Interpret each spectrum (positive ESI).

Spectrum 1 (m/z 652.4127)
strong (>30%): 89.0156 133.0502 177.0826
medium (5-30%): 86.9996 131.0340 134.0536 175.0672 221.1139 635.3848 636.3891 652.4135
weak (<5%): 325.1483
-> Precursor loses NH3 to 635.3848. Fragments with one fitting formula: 131.0340 C5H7O4+. RT = 149 s

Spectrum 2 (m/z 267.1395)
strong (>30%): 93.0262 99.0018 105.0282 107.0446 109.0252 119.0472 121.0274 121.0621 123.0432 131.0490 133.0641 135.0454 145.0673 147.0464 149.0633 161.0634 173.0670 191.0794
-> No annotation. RT = 150 s

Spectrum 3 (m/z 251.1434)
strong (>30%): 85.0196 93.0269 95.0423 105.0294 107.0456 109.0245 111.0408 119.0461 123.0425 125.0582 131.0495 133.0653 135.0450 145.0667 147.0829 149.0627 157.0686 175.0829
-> Unknown. RT = 155 s

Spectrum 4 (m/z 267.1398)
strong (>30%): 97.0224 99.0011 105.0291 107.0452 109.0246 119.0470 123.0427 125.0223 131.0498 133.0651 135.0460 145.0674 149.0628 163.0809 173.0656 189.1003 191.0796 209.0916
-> Unknown. RT = 156 s

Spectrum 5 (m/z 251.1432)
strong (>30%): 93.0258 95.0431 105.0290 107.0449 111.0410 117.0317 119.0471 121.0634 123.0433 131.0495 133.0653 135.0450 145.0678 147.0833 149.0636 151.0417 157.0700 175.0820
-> Unknown. RT = 157 s

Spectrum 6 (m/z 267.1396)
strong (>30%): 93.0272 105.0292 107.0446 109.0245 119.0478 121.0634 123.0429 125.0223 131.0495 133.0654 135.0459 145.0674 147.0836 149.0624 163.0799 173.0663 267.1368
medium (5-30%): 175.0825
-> Not annotated. RT = 159 s

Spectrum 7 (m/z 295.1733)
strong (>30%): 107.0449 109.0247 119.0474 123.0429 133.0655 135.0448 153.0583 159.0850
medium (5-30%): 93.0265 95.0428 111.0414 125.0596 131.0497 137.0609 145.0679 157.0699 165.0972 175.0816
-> Fragments with one fitting formula: 125.0596 C7H9O2+. RT = 159 s

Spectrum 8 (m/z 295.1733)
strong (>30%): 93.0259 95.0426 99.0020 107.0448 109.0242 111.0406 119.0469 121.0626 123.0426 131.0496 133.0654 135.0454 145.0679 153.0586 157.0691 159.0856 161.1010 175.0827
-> Unassigned. RT = 160 s

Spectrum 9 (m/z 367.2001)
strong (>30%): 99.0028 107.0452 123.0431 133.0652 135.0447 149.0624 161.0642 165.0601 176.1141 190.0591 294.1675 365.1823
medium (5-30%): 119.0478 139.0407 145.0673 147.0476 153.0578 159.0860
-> Unassigned. RT = 161 s

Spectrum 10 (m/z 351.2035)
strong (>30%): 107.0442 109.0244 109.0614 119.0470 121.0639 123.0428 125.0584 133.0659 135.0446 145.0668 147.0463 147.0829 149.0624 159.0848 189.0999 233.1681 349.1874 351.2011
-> No annotation. RT = 173 s

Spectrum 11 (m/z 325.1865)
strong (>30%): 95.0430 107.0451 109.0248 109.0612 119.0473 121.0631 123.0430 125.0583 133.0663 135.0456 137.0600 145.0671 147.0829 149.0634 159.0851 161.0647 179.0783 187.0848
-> Not annotated. RT = 176 s

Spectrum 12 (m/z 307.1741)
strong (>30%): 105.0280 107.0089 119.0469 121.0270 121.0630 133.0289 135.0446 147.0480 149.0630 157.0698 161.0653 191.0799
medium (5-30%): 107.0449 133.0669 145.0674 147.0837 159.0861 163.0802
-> Not annotated. RT = 182 s

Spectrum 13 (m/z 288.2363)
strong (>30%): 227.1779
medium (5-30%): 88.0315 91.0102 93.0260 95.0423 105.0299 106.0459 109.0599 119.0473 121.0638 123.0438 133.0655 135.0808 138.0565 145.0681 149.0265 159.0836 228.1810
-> No confident match or formula. RT = 186 s

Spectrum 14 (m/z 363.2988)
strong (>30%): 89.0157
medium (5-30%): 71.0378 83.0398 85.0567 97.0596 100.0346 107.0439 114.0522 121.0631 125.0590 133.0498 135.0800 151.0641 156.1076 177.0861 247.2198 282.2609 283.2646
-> Fragments with one fitting formula: 135.0800 C9H11O+, 133.0498 C5H9O4+. RT = 262 s

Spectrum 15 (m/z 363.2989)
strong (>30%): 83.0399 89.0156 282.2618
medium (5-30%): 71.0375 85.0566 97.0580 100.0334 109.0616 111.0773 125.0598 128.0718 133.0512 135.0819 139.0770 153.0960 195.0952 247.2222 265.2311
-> Fragments with one fitting formula: 133.0512 C6H5N4+, 125.0598 C7H9O2+. RT = 264 s

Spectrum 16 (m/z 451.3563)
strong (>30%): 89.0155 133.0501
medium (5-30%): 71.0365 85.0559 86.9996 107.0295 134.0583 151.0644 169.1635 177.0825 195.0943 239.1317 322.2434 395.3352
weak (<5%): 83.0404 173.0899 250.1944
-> Tentative formulas, best first: C24H52O5P+ 0.14. RT = 294 s

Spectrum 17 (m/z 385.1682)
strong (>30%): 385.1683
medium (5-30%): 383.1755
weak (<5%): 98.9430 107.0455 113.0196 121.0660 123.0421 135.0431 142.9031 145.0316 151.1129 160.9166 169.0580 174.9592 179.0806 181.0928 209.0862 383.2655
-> No annotation. RT = 311 s

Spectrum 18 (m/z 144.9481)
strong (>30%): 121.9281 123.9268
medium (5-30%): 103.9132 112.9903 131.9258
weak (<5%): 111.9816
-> Likely inorganic or metal-containing ion. Confidence 0.80. RT = 320 s

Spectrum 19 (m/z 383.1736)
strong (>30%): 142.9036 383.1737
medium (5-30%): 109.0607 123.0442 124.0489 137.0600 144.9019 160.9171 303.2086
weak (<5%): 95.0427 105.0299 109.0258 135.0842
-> Fragments with one fitting formula: 137.0600 C8H9O2+, 123.0442 C7H7O2+. RT = 323 s

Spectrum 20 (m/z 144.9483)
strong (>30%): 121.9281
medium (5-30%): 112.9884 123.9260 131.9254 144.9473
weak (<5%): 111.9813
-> Likely inorganic or metal-containing ion. Confidence 0.80. RT = 323 s

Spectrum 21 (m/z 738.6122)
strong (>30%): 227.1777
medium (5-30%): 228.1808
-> Tentative formulas, best first: C44H81N3NaO4+ 0.35. RT = 325 s

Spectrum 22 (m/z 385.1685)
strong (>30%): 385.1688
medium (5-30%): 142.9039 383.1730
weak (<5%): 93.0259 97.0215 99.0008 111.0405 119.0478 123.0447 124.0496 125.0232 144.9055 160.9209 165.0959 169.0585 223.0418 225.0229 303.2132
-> Fragments with one fitting formula: 125.0232 C6H5O3+. RT = 326 s

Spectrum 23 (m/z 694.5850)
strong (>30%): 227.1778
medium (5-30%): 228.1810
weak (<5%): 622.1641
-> Tentative formulas, best first: C42H77N3NaO3+ 0.15. RT = 328 s

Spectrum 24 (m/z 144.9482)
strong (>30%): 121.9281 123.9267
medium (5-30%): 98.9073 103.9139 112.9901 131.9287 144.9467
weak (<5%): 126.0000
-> Likely inorganic or metal-containing ion. Confidence 0.80. RT = 329 s

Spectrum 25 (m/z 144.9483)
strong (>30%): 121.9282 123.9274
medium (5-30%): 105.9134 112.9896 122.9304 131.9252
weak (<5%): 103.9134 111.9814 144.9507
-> Likely inorganic or metal-containing ion. Confidence 0.80. RT = 331 s

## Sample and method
Source: Pseudo-nitzschia multistriata
Acquired on: impact HD
Study design: and exo-metabolomes of different Pseudo-nitzschia multistriata diatom strains were profiled by LC-MS/MS. Cell pellets (endometabolome) and culture medium extracts (exometabolome) from many strains were analysed, together with medium blanks and QC runs.
Material: culture supernatant (exometabolome)
Extract: methanol; C18 solid phase extraction
Study: Pseudo-nitzschia multistriata
